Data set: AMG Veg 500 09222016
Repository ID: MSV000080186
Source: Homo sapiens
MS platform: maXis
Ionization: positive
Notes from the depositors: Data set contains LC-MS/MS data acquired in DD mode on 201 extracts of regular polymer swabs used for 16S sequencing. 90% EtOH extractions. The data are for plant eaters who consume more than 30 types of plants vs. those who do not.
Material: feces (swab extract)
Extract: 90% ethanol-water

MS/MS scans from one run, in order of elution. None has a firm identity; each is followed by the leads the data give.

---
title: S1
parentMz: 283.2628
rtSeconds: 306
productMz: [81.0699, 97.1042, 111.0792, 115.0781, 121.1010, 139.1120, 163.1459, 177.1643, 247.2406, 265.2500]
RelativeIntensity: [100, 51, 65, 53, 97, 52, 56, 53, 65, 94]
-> Composition C18H35O2+; not identified further. A better scan would help confirm this.

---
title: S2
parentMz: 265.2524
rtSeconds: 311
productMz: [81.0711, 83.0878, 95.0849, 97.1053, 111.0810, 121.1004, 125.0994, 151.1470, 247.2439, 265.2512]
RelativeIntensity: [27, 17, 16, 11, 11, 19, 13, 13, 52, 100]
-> Composition C18H33O+; not identified further.

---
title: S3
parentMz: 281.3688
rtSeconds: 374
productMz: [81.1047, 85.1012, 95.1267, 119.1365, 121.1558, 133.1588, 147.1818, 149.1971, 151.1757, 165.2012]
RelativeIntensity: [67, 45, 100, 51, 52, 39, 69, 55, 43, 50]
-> No confident match or formula.

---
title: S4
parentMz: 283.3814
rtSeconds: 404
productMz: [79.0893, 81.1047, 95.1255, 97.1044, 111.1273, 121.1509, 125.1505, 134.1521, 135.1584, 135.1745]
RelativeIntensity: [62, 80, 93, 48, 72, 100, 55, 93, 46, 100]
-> Not annotated.

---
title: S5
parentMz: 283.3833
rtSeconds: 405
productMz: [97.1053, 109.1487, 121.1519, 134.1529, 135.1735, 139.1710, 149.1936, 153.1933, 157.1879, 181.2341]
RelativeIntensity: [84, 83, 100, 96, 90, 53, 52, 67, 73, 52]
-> Unknown.

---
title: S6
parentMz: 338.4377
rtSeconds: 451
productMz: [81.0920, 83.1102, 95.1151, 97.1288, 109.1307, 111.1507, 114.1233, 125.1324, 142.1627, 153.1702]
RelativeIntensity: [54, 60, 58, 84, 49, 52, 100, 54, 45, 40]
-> By mass alone: 125.1324 C9H17+.

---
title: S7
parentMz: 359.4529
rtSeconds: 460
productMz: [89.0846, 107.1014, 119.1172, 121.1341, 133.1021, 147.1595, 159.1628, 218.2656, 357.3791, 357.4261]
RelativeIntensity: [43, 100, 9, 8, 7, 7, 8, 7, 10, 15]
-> By mass alone: 147.1595 C6H19N4+, 119.1172 C5H15N2O+.

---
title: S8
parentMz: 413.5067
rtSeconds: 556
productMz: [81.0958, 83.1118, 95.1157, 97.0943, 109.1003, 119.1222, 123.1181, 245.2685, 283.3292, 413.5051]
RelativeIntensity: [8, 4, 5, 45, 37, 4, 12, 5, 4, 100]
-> By mass alone: 109.1003 C8H13+.

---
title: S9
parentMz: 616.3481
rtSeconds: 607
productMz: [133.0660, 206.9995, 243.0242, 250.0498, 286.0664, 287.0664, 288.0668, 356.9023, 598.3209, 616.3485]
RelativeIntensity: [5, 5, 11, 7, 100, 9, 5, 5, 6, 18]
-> Likely formula C27H54NO12P ([M+H]+, ion C27H55NO12P+). A better scan would help confirm this.
Fragment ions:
250.0498 C15H8NO3+
286.0664 C8H17NO8P+
287.0664 C12H16O6P+
616.3485 precursor

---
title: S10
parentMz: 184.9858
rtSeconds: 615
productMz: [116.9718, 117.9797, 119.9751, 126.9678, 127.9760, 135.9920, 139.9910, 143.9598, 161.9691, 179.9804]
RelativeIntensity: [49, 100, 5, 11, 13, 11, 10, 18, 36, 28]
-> Likely inorganic or metal-containing ion.

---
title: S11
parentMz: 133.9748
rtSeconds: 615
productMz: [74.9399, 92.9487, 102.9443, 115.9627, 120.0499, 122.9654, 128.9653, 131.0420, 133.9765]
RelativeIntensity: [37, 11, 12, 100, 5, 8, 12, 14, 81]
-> Likely inorganic or metal-containing ion.

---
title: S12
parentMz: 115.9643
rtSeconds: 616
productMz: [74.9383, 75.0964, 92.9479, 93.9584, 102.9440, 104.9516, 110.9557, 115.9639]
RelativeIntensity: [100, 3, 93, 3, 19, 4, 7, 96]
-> Likely inorganic or metal-containing ion.

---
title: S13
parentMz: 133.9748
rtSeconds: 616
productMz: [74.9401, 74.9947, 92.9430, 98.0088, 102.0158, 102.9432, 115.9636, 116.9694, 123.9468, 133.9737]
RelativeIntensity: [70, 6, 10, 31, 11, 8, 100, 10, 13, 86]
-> Likely inorganic or metal-containing ion.

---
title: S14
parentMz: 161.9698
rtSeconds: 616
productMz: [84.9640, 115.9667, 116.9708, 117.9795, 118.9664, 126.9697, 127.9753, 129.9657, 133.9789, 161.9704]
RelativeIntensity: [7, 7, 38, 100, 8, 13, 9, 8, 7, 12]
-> Likely inorganic or metal-containing ion.

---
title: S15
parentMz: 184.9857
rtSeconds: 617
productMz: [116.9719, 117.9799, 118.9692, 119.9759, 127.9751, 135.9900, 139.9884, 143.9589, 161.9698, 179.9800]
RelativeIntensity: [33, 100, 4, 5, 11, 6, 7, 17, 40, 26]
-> Likely inorganic or metal-containing ion.

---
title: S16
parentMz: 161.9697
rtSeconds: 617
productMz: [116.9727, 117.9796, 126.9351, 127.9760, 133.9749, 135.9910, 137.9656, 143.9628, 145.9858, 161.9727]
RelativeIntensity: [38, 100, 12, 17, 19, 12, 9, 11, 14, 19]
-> Likely inorganic or metal-containing ion.

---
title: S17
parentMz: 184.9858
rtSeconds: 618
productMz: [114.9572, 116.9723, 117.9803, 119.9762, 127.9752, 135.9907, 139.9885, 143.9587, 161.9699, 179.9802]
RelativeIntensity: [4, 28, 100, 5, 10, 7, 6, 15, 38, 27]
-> Likely inorganic or metal-containing ion.

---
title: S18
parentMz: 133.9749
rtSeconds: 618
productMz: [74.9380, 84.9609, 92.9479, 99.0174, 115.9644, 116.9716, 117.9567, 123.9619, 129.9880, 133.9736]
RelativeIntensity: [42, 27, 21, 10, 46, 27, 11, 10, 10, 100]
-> Likely inorganic or metal-containing ion.

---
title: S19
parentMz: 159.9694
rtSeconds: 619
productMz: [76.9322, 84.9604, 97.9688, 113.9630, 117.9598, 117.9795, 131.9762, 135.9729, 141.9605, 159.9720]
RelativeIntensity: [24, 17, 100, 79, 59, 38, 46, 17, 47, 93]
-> Losses from the precursor: C2H2O to 117.9598, CH2O2 to 113.9630.

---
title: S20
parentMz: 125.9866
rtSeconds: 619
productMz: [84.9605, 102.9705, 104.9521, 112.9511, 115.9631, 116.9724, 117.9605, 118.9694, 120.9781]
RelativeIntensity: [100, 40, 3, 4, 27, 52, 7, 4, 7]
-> Likely inorganic or metal-containing ion.

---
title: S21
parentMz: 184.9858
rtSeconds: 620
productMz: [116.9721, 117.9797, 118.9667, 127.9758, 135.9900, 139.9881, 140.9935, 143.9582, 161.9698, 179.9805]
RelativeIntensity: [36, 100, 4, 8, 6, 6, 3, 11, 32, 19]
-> Likely inorganic or metal-containing ion.

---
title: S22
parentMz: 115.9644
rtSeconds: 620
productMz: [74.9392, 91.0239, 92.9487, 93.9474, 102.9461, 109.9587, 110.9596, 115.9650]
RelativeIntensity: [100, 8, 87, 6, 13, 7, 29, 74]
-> Likely inorganic or metal-containing ion.

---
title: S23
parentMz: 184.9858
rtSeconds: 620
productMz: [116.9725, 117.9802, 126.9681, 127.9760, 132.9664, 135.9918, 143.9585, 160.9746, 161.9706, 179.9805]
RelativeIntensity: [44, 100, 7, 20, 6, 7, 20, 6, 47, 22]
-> Likely inorganic or metal-containing ion.

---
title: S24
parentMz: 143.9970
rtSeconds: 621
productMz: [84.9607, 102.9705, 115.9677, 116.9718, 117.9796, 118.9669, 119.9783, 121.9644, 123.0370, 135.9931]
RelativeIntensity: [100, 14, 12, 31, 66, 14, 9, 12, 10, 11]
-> Likely inorganic or metal-containing ion.

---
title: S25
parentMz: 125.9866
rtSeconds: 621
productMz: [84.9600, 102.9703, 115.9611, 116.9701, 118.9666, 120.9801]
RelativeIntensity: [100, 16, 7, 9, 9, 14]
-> Likely inorganic or metal-containing ion.

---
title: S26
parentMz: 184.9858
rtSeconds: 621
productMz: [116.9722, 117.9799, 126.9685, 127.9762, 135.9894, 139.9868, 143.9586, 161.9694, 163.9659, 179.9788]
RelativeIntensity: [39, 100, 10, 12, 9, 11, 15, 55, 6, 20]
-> Likely inorganic or metal-containing ion.

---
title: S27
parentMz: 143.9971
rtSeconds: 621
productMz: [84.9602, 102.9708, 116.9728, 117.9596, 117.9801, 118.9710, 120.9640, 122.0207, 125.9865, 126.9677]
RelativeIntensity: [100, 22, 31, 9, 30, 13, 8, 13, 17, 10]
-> Likely inorganic or metal-containing ion.

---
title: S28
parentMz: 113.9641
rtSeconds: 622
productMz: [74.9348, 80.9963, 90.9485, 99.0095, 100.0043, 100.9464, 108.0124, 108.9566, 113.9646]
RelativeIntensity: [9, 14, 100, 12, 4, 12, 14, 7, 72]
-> Likely inorganic or metal-containing ion.

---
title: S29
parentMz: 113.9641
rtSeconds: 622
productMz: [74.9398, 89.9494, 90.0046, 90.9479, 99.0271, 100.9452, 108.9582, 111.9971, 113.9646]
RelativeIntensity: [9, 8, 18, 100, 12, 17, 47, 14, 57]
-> Likely inorganic or metal-containing ion.

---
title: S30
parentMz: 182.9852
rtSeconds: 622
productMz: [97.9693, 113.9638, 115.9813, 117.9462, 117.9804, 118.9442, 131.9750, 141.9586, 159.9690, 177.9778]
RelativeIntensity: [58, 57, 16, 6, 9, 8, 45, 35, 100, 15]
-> Likely inorganic or metal-containing ion.
